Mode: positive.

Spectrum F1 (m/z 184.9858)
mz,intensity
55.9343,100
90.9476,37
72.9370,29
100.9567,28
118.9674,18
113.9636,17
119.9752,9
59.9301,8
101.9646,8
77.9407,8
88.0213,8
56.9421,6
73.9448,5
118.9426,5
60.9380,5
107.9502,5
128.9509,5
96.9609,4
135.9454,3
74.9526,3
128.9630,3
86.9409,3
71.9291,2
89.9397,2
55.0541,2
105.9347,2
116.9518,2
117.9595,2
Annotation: Reads as inorganic or metal-containing ion. tR 9.0 min.

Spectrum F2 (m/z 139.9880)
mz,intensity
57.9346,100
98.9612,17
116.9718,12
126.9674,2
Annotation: Reads as inorganic or metal-containing ion. tR 9.0 min.

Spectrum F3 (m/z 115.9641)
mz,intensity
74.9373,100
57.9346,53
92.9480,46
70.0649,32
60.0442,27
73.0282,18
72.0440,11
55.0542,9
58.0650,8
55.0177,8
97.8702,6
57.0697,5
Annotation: Probably not a sample metabolite as such: nickel adduct ion, NiC2H4NO+. tR 9.0 min.

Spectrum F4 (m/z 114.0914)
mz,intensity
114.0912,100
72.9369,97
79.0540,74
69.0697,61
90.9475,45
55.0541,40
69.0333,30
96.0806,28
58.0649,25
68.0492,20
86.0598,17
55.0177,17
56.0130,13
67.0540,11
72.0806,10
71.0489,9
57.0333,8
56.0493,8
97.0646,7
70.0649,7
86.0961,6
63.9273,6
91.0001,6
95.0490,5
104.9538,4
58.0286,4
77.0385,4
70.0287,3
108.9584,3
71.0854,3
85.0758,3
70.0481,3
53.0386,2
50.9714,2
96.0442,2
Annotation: C6H12NO+; most likely C6H11NO as [M+H]+. No structure assigned. tR 9.0 min.
Peaks: m/z 55.0177 C3H3O+ (C3H9N lost) | m/z 55.0541 C4H7+ (C2H5NO lost) | m/z 56.0130 C2H2NO+ (C4H10 lost) | m/z 56.0493 C3H6N+ (C3H6O lost) | m/z 57.0333 C3H5O+ (C3H7N lost) | m/z 58.0649 C3H8N+ (C3H4O lost) | m/z 67.0540 C5H7+ (CH5NO lost) | m/z 68.0492 C4H6N+ (C2H6O lost) | m/z 69.0333 C4H5O+ (C2H7N lost) | m/z 69.0697 C5H9+ (CH3NO lost) | m/z 70.0649 C4H8N+ (C2H4O lost) | m/z 71.0489 C4H7O+ (C2H5N lost) | m/z 72.0806 C4H10N+ (C2H2O lost) | m/z 79.0540 C6H7+ (H2O + NH3 lost) | m/z 86.0598 C4H8NO+ (C2H4 lost) | m/z 86.0961 C5H12N+ (CO lost) | m/z 96.0806 C6H10N+ (H2O lost) | m/z 97.0646 C6H9O+ (NH3 lost) | m/z 114.0912 C6H12NO+ precursor
Structure candidates, most likely first: Caprolactam, OC1=NCCCCC1 as [M+H]+ 12% | Aminocaproic acid, NCCCCCC(=O)O as [M+H-H2O]+ 4% | Leucine, CC(C)CC(N)C(=O)O as [M+H-H2O]+ 4% | 3-iminohexan-2-one, CCCC(=N)C(C)=O as [M+H]+ 3% | none of these 77%

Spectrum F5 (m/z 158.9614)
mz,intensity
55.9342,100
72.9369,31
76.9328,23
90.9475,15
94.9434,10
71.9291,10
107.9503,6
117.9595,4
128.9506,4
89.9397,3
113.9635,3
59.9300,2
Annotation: Reads as inorganic or metal-containing ion. tR 9.0 min.

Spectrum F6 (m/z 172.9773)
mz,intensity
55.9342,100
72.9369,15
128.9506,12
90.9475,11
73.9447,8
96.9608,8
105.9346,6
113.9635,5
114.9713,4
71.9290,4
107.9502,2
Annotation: Reads as inorganic or metal-containing ion. tR 9.1 min.

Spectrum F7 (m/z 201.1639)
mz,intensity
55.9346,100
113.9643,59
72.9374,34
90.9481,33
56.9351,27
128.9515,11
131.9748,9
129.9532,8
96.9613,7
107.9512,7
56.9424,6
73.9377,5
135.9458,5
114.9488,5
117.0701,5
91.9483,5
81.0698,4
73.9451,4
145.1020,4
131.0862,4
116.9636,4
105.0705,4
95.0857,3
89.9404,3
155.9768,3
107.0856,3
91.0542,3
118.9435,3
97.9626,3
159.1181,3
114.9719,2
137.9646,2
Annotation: Best ion formula, uncertain: C15H21+. Much of the strong signal is not assigned to this ion. tR 9.1 min.

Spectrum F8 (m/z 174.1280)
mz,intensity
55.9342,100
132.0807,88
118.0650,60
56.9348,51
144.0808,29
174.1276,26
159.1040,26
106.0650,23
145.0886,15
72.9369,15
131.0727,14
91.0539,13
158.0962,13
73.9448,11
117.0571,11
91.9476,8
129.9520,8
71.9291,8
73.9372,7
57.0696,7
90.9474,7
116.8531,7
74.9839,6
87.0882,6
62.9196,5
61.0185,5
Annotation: C12H16N+; most likely C12H15N as [M+H]+. No structure assigned. tR 9.1 min.
Peaks: m/z 57.0696 C4H9+ | m/z 91.0539 C7H7+ (C5H9N lost) | m/z 106.0650 C7H8N+ (C5H8 lost) | m/z 117.0571 C8H7N+• | m/z 118.0650 C8H8N+ (C4H8 lost) | m/z 131.0727 C9H9N+• | m/z 132.0807 C9H10N+ (C3H6 lost) | m/z 144.0808 C10H10N+ (C2H6 lost) | m/z 145.0886 C10H11N+• | m/z 158.0962 C11H12N+ (CH4 lost) | m/z 159.1040 C11H13N+• | m/z 174.1276 C12H16N+ precursor
Structure candidates for C12H15N [M+H]+, most likely first: 2,2,4-Trimethyl-1,2-dihydroquinoline, CC1=CC(C)(C)Nc2ccccc21 45% | 2,2,3-trimethyl-1H-quinoline, CC1=Cc2ccccc2NC1(C)C 6% | none of these 49%

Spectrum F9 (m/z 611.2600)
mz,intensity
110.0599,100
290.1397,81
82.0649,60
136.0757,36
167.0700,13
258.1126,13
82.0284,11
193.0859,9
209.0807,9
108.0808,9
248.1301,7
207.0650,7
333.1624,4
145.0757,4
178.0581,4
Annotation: Best ion formula, uncertain: C32H39N2O10+. Another ion of the same compound would help confirm this. tR 9.1 min.
Peaks: m/z 82.0284 C4H4NO+ | m/z 82.0649 C5H8N+ | m/z 108.0808 C7H10N+ | m/z 110.0599 C6H8NO+ | m/z 136.0757 C8H10NO+ | m/z 145.0757 C9H9N2+ | m/z 167.0700 C9H11O3+ | m/z 193.0859 C11H13O3+ | m/z 207.0650 C11H11O4+ | m/z 209.0807 C11H13O4+ | m/z 258.1126 C15H16NO3+ | m/z 290.1397 C19H18N2O+• | m/z 333.1624 C26H21+

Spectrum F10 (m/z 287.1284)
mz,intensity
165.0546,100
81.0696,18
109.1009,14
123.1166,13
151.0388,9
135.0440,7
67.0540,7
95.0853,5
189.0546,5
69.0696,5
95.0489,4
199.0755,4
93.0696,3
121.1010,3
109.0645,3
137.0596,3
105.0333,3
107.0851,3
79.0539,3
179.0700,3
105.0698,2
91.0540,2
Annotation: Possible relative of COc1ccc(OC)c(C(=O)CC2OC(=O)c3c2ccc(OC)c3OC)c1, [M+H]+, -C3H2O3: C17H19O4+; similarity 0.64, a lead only. Candidate ion formulas, none certain: C17H19O4+ (100% of fragment height). Assuming C17H19O4+: assigned ions: 199.0755 C13H11O2+, 189.0546 C11H9O3+, 165.0546 C9H9O3+, 151.0388 C8H7O3+, 135.0440 C8H7O2+, 123.1166 C9H15+, 109.1009 C8H13+, 95.0853 C7H11+, 95.0489 C6H7O+, 81.0696 C6H9+, 69.0696 C5H9+, 67.0540 C5H7+. tR 9.2 min.

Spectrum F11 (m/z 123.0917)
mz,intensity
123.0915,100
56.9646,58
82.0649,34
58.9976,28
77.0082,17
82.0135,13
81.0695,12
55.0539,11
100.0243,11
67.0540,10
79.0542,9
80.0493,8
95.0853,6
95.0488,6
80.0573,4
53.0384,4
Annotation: Small ions: 95.0853 C7H11+, 82.0649 C5H8N+, 81.0695 C6H9+, 80.0493 C5H6N+, 79.0542 C6H7+, 67.0540 C5H7+, 55.0539 C4H7+, 53.0384 C4H5+. tR 9.3 min.

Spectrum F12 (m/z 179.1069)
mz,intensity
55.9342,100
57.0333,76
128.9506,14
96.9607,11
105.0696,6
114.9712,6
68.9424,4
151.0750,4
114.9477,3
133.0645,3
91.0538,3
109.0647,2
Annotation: C11H15O2+; most likely C11H14O2 as [M+H]+. No structure assigned. Much of the strong signal is not assigned to this ion. tR 9.3 min.

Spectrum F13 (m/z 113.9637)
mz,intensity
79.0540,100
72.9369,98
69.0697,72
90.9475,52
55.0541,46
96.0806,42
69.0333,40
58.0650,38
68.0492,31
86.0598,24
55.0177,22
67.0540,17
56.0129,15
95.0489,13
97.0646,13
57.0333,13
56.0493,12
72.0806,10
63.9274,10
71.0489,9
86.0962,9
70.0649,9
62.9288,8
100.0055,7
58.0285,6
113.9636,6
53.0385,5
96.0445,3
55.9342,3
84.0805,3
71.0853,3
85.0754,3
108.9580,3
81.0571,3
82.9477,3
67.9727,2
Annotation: Unknown. tR 9.4 min.

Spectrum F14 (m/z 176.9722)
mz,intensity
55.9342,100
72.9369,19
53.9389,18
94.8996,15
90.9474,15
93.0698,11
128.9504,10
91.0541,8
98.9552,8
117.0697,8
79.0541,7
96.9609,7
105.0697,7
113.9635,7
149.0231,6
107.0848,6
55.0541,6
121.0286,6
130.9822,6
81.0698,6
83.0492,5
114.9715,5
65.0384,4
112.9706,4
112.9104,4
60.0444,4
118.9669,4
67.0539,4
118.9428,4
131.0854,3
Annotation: Reads as inorganic or metal-containing ion. tR 9.4 min.

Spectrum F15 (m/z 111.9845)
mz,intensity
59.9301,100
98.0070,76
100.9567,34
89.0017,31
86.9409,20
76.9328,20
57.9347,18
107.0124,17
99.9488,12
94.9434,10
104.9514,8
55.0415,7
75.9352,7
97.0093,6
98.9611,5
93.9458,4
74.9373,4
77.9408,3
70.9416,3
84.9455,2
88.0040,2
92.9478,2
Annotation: Reads as inorganic or metal-containing ion. tR 9.4 min.

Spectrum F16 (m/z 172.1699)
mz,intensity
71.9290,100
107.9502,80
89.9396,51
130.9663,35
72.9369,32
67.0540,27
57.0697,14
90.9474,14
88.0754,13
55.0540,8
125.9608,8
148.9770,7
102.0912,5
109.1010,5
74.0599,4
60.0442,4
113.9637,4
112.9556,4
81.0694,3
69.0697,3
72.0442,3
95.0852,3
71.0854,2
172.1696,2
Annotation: Best ion formula, uncertain: C10H22NO+. Much of the strong signal is not assigned to this ion. tR 9.4 min.

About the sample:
Sample origin: Piper
Instrument: Orbitrap ID-X
Preparation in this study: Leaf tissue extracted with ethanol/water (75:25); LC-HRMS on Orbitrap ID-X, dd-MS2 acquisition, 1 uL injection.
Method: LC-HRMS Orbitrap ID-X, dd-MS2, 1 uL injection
Extract: ethanol/water 75:25
Material: leaf
Data set: Piper Plants LC-HRMS Screening
